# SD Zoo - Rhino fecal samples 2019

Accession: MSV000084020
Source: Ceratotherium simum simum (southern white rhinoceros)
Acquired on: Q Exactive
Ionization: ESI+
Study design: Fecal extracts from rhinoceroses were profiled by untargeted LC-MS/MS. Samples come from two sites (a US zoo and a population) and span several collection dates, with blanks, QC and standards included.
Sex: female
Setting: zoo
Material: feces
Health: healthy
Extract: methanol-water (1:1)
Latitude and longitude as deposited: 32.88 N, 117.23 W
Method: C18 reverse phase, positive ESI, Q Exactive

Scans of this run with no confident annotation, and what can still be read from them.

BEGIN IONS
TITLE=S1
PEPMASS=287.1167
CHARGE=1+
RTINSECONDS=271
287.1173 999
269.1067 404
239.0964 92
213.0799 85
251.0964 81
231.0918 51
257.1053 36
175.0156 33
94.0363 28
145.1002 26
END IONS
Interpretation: Reads as metal adduct ion.

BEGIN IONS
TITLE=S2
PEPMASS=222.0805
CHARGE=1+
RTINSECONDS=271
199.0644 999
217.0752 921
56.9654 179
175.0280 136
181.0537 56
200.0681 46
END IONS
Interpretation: Likely calcium adduct ion: CaC10H16NO2+.

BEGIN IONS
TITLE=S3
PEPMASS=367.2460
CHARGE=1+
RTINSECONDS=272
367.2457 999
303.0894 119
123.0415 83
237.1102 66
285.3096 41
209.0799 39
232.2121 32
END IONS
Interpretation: Tentative composition C19H36NaO5+.

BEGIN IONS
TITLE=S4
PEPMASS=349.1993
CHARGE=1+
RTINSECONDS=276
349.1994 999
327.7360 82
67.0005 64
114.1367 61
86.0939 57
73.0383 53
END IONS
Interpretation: Tentative composition C18H30NaO5+. This scan alone may not settle the call.

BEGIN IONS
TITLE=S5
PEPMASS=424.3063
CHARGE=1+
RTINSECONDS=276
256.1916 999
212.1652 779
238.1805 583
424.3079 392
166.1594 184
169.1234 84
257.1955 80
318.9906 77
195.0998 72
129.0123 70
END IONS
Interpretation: Tentative composition C24H42NO5+.
Peak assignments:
166.1594 C11H20N+
169.1234 C10H17O2+
212.1652 C12H22NO2+
238.1805 C14H24NO2+ (loss of C10H18O3)
256.1916 C14H26NO3+ (loss of C10H16O2)
424.3079 C24H42NO5+ precursor

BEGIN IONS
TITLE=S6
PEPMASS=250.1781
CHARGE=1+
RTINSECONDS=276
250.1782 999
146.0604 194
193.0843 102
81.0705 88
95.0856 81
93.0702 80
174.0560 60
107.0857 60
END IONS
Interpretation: The ion is C13H25NNaO2+. This ion alone may not settle the call.

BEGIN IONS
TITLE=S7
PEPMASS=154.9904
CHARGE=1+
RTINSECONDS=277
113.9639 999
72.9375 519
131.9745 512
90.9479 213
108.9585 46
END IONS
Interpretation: Reads as inorganic or metal-containing ion.

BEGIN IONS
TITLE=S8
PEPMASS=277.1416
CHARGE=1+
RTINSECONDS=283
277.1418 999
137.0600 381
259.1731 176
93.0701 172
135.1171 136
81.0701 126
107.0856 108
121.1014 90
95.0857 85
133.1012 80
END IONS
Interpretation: Likely formula C14H22O4 ([M+Na]+, ion C14H22NaO4+). This ion alone may not settle the call.
Peak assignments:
81.0701 C6H9+ (loss of C8H13NaO4)
93.0701 C7H9+ (loss of C7H13NaO4)
95.0857 C7H11+ (loss of C7H11NaO4)
107.0856 C8H11+ (loss of C6H11NaO4)
121.1014 C9H13+ (loss of C5H9NaO4)
133.1012 C10H13+ (loss of C4H9NaO4)
135.1171 C10H15+ (loss of C4H7NaO4)
137.0600 C8H9O2+ (loss of C6H13NaO2)
277.1418 C14H22NaO4+ precursor

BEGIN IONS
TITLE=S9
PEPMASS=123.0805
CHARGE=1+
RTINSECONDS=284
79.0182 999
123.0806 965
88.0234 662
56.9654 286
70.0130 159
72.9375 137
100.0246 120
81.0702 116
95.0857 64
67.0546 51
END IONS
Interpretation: Likely formula C8H10O ([M+H]+, ion C8H11O+).

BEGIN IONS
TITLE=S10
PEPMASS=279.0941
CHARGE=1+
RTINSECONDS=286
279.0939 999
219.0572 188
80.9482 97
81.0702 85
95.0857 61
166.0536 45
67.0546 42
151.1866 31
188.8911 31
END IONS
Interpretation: Tentative composition C18H16OP+. This scan alone may not settle the call.

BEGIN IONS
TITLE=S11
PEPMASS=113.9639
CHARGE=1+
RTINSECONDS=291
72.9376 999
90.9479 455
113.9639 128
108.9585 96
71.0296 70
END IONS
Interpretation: Likely iron adduct ion: FeC2H4NO+.

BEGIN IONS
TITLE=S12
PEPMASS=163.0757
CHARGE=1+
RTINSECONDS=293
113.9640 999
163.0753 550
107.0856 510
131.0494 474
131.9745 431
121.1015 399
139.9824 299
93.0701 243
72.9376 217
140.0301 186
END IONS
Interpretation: The ion is C10H11O2+.

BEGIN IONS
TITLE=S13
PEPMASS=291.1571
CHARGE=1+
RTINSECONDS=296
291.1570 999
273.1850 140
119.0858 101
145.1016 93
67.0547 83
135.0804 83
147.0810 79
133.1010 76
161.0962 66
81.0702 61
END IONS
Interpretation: Likely formula C15H24O4 ([M+Na]+, ion C15H24NaO4+).
Peak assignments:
67.0547 C5H7+
81.0702 C6H9+
119.0858 C9H11+ (loss of C6H13NaO4)
133.1010 C10H13+ (loss of C5H11NaO4)
135.0804 C9H11O+ (loss of C6H13NaO3)
145.1016 C11H13+ (loss of C4H11NaO4)
147.0810 C10H11O+ (loss of C5H13NaO3)
161.0962 C11H13O+ (loss of C4H11NaO3)
291.1570 C15H24NaO4+ precursor

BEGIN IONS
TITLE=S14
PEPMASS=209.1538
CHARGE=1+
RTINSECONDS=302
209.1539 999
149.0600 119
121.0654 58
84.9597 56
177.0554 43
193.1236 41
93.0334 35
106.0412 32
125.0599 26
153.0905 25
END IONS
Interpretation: Likely formula C13H20O2 ([M+H]+, ion C13H21O2+).

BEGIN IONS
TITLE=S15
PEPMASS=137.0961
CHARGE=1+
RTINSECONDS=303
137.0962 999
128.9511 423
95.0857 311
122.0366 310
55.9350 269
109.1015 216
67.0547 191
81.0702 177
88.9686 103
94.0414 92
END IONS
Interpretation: The ion is C9H13O+.
